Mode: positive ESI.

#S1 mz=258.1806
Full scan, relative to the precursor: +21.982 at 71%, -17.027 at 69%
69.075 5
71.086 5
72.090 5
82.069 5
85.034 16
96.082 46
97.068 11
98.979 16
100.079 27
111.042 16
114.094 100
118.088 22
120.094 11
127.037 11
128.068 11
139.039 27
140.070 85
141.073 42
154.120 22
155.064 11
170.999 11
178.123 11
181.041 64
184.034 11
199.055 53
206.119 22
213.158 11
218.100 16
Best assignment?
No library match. Formula: undetermined. Low-mass fragments fit 118.088 C5H12NO2+, 96.082 C6H10N+, 71.086 C5H11+. RT 4.5 min.

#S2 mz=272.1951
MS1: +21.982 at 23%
46.067 5
55.058 3
83.087 8 C6H11+
100.114 100 C6H14N+
101.118 2
118.088 6 C5H12NO2+
128.107 4
155.092 3
209.164 24
227.177 16 C12H23N2O2+ (CH3NO lost)
What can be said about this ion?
C13H26N3O3+; most likely C13H25N3O3 as [M+H]+. No structure assigned. RT 4.5 min.

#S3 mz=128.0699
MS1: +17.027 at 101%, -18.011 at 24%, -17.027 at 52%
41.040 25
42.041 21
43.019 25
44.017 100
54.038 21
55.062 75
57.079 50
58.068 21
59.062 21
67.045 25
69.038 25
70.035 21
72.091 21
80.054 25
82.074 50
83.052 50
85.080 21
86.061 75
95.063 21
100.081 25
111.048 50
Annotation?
Best ion formula, uncertain: C6H10NO2+. Much of the strong signal is not assigned to this ion. RT 4.5 min.

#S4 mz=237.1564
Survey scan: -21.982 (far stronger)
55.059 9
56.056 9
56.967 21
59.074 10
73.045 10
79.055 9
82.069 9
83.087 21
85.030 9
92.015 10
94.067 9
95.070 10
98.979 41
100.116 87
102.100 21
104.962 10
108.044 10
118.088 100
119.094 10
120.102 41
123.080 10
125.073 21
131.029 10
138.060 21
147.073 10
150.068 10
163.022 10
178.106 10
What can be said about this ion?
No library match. Formula: undetermined. Low-mass fragments fit 120.102 C5H14NO2+, 118.088 C5H12NO2+. RT 4.5 min.

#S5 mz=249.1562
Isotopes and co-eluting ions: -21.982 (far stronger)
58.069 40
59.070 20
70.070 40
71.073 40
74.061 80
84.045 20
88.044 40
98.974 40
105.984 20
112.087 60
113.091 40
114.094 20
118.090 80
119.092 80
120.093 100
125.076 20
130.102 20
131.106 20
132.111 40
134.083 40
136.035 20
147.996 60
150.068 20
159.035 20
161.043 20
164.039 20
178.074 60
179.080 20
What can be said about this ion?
Composition C12H22N2NaO2+; not identified further. This ion alone may not settle the call. Much of the strong signal is not assigned to this ion. RT 4.5 min.

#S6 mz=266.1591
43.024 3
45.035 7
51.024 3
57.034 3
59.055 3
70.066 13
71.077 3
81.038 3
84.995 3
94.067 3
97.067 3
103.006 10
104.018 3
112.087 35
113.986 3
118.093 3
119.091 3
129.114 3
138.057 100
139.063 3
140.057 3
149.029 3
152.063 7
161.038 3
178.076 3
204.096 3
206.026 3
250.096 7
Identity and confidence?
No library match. Formula: undetermined. Low-mass fragments fit 70.066 C4H8N+, 45.035 C2H5O+. RT 4.5 min.

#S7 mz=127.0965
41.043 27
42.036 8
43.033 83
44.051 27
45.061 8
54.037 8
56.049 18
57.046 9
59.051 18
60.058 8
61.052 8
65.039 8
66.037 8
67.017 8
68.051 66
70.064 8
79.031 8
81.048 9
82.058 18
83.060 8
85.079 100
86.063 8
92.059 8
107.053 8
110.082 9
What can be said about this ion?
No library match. Formula: undetermined. Low-mass fragments fit 70.064 C4H8N+, 56.049 C3H6N+, 44.051 C2H6N+. RT 4.5 min.

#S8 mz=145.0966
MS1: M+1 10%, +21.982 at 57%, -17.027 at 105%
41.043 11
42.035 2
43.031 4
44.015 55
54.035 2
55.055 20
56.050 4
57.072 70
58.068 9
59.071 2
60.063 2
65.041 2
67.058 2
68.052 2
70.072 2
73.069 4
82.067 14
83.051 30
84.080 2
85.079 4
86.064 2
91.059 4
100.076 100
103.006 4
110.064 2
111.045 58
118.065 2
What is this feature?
Tentatively Adipamide, NC(=O)CCCCC(N)=O or a related isomer (C6H12N2O2, [M+H]+). Much of the strong signal is not assigned to this ion. RT 4.5 min.

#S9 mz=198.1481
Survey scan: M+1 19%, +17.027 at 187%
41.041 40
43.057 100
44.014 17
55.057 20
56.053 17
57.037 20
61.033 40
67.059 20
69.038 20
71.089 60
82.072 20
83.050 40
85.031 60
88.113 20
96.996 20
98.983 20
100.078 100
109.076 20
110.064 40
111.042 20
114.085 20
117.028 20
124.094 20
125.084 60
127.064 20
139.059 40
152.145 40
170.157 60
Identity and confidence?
Best ion formula, uncertain: C11H20NO2+. Much of the strong signal is not assigned to this ion. RT 4.5 min.

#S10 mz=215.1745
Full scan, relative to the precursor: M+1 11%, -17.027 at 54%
41.043 4
43.056 21 C3H7+
44.016 2
55.057 4
57.073 5
67.054 2
70.066 26 C4H8N+
71.088 68 C5H11+
72.083 4
82.067 6 C5H8N+
83.054 4
85.070 2
88.117 6
94.067 2
97.079 4
98.979 6
100.078 26 C5H10NO+
110.058 4
111.047 15
114.093 11 C6H12NO+
116.068 2
118.087 2
127.032 8
128.041 4
141.050 17
152.145 4
170.153 100
198.144 5
What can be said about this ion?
Best ion formula, uncertain: C11H23N2O2+. This ion alone may not settle the call. RT 4.5 min.

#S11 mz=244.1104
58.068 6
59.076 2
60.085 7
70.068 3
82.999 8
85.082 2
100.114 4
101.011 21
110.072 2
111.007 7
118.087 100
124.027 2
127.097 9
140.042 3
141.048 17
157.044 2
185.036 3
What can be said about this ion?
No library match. Candidate ion formulas, none certain: C10H18N3O2S+ 0.09. Low-mass fragments fit 118.087 C5H12NO2+. RT 4.5 min.

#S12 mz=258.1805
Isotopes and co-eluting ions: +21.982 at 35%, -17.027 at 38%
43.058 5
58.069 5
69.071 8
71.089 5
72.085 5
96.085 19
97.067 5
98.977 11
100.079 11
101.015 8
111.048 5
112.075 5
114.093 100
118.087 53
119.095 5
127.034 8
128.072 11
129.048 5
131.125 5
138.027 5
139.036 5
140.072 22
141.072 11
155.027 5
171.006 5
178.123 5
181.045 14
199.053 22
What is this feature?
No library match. Candidate ion formulas, none certain: C12H24N3O3+ 0.20. Low-mass fragments fit 118.087 C5H12NO2+, 69.071 C5H9+. RT 4.5 min.

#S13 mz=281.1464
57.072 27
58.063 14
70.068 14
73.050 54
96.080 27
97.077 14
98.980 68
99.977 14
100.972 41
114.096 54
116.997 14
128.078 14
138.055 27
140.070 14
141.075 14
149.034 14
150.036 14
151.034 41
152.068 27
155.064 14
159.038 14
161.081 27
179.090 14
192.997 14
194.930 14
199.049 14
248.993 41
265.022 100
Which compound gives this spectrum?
Composition C12H22N2NaO4+; not identified further. This ion alone may not settle the call. Much of the strong signal is not assigned to this ion. RT 4.5 min.

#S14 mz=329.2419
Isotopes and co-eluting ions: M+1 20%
54.033 6 C3H4N+
83.049 6 C5H7O+
84.085 6
85.069 6
86.094 6
88.113 18 C5H14N+
96.087 6
98.987 30
100.078 12 C5H10NO+
104.998 6
110.063 12
114.091 100 C6H12NO+
115.080 6
118.085 6
121.048 6
127.031 6
157.044 6
158.097 6 C11H12N+
170.155 48 C10H20NO+
184.136 6 C10H18NO2+
197.170 6
198.150 42 C11H20NO2+
199.152 6
204.088 6
211.136 6 C12H19O3+
214.155 6
242.153 12
287.179 12
Identity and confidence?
Best ion formula, uncertain: C17H33N2O4+. This spectrum alone may not be enough to confirm it. RT 4.6 min.

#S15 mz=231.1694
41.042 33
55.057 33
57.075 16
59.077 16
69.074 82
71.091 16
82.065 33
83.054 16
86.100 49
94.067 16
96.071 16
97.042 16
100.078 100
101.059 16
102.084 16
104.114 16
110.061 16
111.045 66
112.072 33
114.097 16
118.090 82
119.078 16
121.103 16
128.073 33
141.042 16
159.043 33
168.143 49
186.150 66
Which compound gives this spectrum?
Best ion formula, uncertain: C11H23N2O3+. This scan alone may not settle the call. Much of the strong signal is not assigned to this ion. RT 4.6 min.

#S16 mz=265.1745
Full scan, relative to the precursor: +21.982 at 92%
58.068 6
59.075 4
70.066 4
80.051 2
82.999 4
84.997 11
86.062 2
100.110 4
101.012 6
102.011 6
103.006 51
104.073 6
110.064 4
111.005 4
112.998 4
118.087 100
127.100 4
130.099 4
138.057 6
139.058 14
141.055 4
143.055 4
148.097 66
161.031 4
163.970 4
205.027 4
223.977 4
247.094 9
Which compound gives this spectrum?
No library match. Candidate ion formulas, none certain: C11H25N2O5+ 0.15. Low-mass fragments fit 148.097 C6H14NO3+, 118.087 C5H12NO2+. RT 4.6 min.

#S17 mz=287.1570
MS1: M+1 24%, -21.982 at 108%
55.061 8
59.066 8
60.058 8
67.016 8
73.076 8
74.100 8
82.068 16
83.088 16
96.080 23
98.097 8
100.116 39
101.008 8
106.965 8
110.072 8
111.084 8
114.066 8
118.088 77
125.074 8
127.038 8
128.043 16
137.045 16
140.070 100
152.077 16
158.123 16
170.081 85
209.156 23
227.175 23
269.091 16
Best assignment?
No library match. Formula: undetermined. Low-mass fragments fit 118.088 C5H12NO2+, 114.066 C4H8N3O+, 98.097 C6H12N+, 73.076 C3H9N2+. RT 4.6 min.

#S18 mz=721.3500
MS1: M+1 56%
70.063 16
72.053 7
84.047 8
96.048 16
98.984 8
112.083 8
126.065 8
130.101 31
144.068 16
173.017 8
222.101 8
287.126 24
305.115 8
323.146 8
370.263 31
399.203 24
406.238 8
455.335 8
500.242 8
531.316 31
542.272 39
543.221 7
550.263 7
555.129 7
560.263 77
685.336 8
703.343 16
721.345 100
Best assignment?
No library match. Formula: undetermined. Losses from the precursor: H2O to 703.343, 2 H2O to 685.336. RT 4.6 min.

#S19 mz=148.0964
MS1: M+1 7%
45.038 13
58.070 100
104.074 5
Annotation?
Best ion formula, uncertain: C6H14NO3+. Much of the strong signal is not assigned to this ion. RT 4.6 min.

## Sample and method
Source: Haliotis discus hannai
MS platform: ABI Sciex 5600 TripleTOF
This injection: treatment: 31 °C acute heat for 3 hours; method: positive ion mode, HILIC; material: hepatopancreas; acclimation: 30 °C for 62 days; chromatography: HILIC; Acquity UPLC BEH Amide (100 x 2.1mm, 1.7µm); heat exposure: group H exposure to 31°C for 3hours
Data set: Metabolomics Adaptation of Juvenile Pacific Abalone Haliotis discus hannai to Heat Stress
Repository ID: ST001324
